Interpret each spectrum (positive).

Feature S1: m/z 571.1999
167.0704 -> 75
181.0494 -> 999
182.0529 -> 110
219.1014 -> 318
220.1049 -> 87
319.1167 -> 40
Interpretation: Likely formula C26H34O14 ([M+H]+, ion C26H35O14+). Estimated probability 0.88. It comes off at 2.4 min.
Peaks: 167.0704 C9H11O3+; 181.0494 C9H9O4+; 219.1014 C13H15O3+; 319.1167 C17H19O6+

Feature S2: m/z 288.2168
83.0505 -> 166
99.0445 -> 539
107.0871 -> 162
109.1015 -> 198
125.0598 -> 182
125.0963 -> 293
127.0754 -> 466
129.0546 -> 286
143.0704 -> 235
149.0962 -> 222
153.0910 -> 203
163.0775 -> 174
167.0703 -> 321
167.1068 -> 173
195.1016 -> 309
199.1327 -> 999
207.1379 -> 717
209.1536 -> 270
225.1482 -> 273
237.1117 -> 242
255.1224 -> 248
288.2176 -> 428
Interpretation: Ion formula probably C15H30NO4+. Estimated probability 0.63. It comes off at 2.4 min.
Peaks: 99.0445 C5H7O2+; 109.1015 C8H13+; 125.0598 C7H9O2+; 125.0963 C8H13O+; 127.0754 C7H11O2+; 129.0546 C6H9O3+; 143.0704 C7H11O3+; 149.0962 C10H13O+; 153.0910 C9H13O2+; 199.1327 C11H19O3+; 207.1379 C13H19O2+; 209.1536 C13H21O2+; 225.1482 C13H21O3+; 288.2176 precursor

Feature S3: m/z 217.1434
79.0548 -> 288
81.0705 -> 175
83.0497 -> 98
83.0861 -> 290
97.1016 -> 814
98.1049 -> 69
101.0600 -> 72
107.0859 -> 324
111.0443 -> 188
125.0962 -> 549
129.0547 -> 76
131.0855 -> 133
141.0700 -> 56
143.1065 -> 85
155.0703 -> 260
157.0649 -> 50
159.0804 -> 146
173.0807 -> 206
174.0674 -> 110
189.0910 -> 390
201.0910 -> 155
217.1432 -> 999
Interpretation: Likely formula C11H20O4 ([M+H]+, ion C11H21O4+). Estimated probability 0.79. It comes off at 2.4 min.
Peaks: 79.0548 C6H7+; 81.0705 C6H9+; 83.0497 C5H7O+; 83.0861 C6H11+; 97.1016 C7H13+; 101.0600 C5H9O2+; 107.0859 C8H11+; 111.0443 C6H7O2+; 125.0962 C8H13O+; 129.0547 C6H9O3+; 131.0855 C10H11+; 143.1065 C8H15O2+; 155.0703 C8H11O3+; 173.0807 C8H13O4+; 217.1432 precursor

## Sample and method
Sample origin: Homo sapiens
Acquired on: Q Exactive
Preparation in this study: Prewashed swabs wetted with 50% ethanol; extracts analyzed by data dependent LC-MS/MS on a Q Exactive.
Sample metadata: material: skin and surface swab; extract: 50% ethanol swab
Study: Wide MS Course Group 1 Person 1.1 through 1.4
